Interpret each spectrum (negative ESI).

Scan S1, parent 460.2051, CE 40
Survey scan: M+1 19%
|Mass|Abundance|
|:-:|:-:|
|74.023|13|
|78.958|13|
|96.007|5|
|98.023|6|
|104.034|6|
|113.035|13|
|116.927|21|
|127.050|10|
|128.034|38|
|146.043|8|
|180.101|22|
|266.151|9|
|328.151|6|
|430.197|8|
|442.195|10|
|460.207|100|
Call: Probably not a sample metabolite as such: magnesium adduct ion, MgC16H38NO10S-. Confidence 0.50. tR 134 s.

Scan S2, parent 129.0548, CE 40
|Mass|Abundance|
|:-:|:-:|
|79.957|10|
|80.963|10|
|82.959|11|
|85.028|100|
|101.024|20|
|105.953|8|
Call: Best ion formula, uncertain: C6H9O3-. Confidence 0.78. The spectrum may be mixed. tR 134 s.
Assigned peaks: 101.024 = C4H5O3-; 85.028 = C4H5O2-

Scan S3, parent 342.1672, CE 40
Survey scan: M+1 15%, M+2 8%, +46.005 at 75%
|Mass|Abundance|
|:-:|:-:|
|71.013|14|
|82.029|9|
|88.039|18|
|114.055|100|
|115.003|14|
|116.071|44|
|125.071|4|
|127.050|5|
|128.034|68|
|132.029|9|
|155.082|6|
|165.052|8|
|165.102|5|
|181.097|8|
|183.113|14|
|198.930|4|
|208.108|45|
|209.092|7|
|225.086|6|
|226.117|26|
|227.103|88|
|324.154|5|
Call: [M-H]- of C15H25N3O6; a weak lead is Val-Glu-Pro, CC(C)C(N)C(=O)NC(CCC(=O)O)C(=O)N1CCCC1C(=O)O or something close to it. Confidence 0.69. tR 135 s.
Ranked candidates for C15H25N3O6 [M-H]-: Val-Glu-Pro, CC(C)C(N)C(=O)NC(CCC(=O)O)C(=O)N1CCCC1C(=O)O 0.69; Glu-Val-Pro, CC(C)C(NC(=O)C(N)CCC(=O)O)C(=O)N1CCCC1C(=O)O 0.03; something else 0.28
Assigned peaks: 324.154 = C15H22N3O5-; 227.103 = C10H15N2O4-; 226.117 = C10H16N3O3-; 225.086 = C10H13N2O4-; 209.092 = C10H13N2O3-; 208.108 = C10H14N3O2-; 183.113 = C9H15N2O2-; 181.097 = C9H13N2O2-; 165.102 = C9H13N2O-; 155.082 = C7H11N2O2-; 132.029 = C4H6NO4-; 128.034 = C5H6NO3-; 127.050 = C5H7N2O2-; 125.071 = C6H9N2O-; 116.071 = C5H10NO2-; 115.003 = C4H3O4-; 114.055 = C5H8NO2-; 88.039 = C3H6NO2-; 82.029 = C4H4NO-; 71.013 = C3H3O2-

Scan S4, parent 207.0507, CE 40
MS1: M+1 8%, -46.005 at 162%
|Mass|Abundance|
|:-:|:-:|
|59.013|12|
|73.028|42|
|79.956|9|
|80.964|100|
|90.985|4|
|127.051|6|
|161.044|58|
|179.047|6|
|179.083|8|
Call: Composition C7H11O7-; not identified further. Confidence 0.99. tR 135 s.
Assigned peaks: 161.044 = C6H9O5-; 73.028 = C3H5O2-; 59.013 = C2H3O2-

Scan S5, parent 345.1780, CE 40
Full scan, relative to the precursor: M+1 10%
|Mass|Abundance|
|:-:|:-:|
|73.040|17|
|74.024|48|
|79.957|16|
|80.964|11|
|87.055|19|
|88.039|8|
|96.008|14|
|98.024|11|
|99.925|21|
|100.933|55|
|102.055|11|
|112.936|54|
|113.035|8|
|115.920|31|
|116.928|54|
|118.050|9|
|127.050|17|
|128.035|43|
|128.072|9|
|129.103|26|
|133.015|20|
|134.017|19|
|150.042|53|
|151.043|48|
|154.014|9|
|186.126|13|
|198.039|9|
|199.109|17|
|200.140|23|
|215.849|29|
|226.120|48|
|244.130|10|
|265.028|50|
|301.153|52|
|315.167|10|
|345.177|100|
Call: Precursor loses CH2O to 315.167. Fragments with one fitting formula: 154.014 C6H4NO4-, 128.035 C5H6NO3-, 118.050 C4H8NO3-, 102.055 C4H8NO2-, 96.008 C4H2NO2-, 88.039 C3H6NO2-, 87.055 C3H7N2O-, 74.024 C2H4NO2-, 73.040 C2H5N2O-. Often a marker: 74.024 (glycinate); isomers are possible. tR 135 s.

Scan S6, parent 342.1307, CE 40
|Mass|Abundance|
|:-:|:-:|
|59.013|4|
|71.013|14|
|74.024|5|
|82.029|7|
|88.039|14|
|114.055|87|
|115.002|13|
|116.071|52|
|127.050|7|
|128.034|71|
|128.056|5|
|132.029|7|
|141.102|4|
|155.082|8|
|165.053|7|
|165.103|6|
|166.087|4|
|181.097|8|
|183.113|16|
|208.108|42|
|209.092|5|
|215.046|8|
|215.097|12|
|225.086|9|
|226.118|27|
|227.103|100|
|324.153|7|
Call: Candidate ion formulas, none certain: C12H25NO8P-, score 0.53; C14H20N3O7-, score 0.43. Assuming C12H25NO8P-: main product ions: 227.103 C8H20O5P-, 226.118 C8H21NO4P-, 225.086 C8H18O5P-, 215.046 C9H12O4P-, 209.092 C8H18O4P-, 208.108 C8H19NO3P-, 183.113 C7H20O3P-, 181.097 C7H18O3P-, 166.087 C9H12NO2-, 165.053 C9H9O3-, 155.082 C5H16O3P-, 132.029 C4H6NO4-, 128.034 C5H6NO3-, 116.071 C5H10NO2-, 115.002 C4H3O4-, 114.055 C5H8NO2-, 88.039 C3H6NO2-, 82.029 C4H4NO-, 74.024 C2H4NO2-, 71.013 C3H3O2-, 59.013 C2H3O2-. The spectrum may be mixed. tR 135 s.

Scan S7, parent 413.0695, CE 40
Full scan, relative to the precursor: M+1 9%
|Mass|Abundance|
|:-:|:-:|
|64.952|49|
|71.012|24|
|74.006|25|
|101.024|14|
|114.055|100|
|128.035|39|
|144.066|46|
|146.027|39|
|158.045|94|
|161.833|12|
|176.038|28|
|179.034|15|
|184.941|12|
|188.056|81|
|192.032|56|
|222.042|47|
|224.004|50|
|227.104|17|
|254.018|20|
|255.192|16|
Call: Fragments with one fitting formula: 144.066 C6H10NO3-, 128.035 C5H6NO3-, 114.055 C5H8NO2-, 101.024 C4H5O3-, 71.012 C3H3O2-. Candidate ion formulas, none certain: C13H21N2O9S2-, score 0.24. tR 135 s.

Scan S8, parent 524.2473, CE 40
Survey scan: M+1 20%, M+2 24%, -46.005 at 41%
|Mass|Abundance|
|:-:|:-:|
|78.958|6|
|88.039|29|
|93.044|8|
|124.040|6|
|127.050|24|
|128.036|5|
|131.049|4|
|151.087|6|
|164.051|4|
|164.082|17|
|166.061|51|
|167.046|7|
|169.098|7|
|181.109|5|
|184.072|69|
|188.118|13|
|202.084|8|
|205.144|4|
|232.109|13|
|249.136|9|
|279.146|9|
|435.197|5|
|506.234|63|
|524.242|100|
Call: Precursor loses H2O to 506.234. Fragments with one fitting formula: 88.039 C3H6NO2-. tR 135 s.

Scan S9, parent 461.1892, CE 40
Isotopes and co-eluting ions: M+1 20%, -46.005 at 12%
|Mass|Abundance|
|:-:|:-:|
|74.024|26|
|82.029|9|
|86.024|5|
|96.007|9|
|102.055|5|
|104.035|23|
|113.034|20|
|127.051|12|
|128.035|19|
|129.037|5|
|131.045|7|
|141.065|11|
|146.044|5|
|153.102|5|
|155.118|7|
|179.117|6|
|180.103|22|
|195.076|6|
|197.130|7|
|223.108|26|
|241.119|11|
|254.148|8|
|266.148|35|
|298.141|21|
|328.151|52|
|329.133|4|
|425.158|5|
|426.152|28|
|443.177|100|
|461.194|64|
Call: Precursor loses H2O to 443.177, H2O + NH3 to 426.152. Fragments with one fitting formula: 128.035 C5H6NO3-, 104.035 C3H6NO3-, 74.024 C2H4NO2-. Often a marker: 74.024 (glycinate); isomers are possible. Candidate ion formulas, none certain: C18H29N4O10-, score 0.19; C23H29N2O8-, score 0.11. tR 135 s.

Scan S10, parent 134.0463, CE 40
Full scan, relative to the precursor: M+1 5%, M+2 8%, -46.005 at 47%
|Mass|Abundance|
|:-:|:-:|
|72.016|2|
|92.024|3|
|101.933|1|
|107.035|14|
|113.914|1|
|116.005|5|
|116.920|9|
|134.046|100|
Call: Composition C5H4N5-; not identified further. tR 135 s.

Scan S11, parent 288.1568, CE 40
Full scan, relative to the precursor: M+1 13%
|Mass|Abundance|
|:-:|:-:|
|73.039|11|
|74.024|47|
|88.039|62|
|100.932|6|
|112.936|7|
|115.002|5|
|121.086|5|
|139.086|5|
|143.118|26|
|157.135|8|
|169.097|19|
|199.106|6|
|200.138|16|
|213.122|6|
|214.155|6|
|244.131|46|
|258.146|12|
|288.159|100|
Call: Precursor loses CH2O to 258.146, C2H2O3 to 214.155. Candidate ion formulas, none certain: C12H22N3O5-, score 0.75; C13H18N7O-, score 0.11. If right, neutral C12H23N3O5, [M-H]-. Assuming C12H22N3O5-: fragment formulas: 258.146 C11H20N3O4-, 214.155 C10H20N3O2-, 213.122 C10H17N2O3-, 200.138 C9H18N3O2-, 199.106 C9H15N2O3-, 169.097 C8H13N2O2-, 143.118 C7H15N2O-, 139.086 C7H11N2O-, 121.086 C5H13O3-, 115.002 C4H3O4-, 88.039 C3H6NO2-, 74.024 C2H4NO2-, 73.039 C2H5N2O-. tR 135 s.

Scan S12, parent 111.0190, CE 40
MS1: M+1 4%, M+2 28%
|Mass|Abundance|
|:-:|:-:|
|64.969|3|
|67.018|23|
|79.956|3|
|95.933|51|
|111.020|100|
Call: Likely inorganic or metal-containing ion. Confidence 0.80. tR 135 s.

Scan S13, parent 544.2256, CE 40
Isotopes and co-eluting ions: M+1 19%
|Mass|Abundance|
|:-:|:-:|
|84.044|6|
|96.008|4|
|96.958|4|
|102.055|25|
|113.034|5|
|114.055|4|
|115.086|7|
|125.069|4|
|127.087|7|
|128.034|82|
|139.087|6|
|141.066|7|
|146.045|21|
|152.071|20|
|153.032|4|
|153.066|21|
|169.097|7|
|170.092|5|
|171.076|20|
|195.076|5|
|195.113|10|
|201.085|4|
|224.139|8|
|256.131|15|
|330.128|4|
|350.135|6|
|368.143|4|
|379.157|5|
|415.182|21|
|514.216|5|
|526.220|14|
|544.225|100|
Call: Precursor loses C5H7NO3 to 415.182. Fragments with one fitting formula: 152.071 C8H10NO2-, 128.034 C5H6NO3-, 115.086 C5H11N2O-, 102.055 C4H8NO2-. Candidate ion formulas, none certain: C22H34N5O11-, score 0.10. tR 135 s.

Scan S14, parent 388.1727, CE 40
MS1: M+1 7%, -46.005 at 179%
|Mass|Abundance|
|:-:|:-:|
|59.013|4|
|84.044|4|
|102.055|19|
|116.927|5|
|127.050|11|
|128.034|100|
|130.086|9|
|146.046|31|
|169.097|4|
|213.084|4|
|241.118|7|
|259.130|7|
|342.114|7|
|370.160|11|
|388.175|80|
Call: Precursor loses H2O to 370.160. Candidate ion formulas, none certain: C16H26N3O8-, score 0.68. Assuming C16H26N3O8-: main product ions: 370.160 C16H24N3O7-, 342.114 C15H20NO8-, 241.118 C11H17N2O4-, 169.097 C8H13N2O2-, 146.046 C5H8NO4-, 130.086 C6H12NO2-, 128.034 C5H6NO3-, 127.050 C5H7N2O2-, 102.055 C4H8NO2-, 84.044 C4H6NO-, 59.013 C2H3O2-. tR 136 s.

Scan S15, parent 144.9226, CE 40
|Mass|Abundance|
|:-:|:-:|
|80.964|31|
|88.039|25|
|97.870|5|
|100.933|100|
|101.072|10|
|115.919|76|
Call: Likely inorganic or metal-containing ion. Confidence 0.80. tR 136 s.
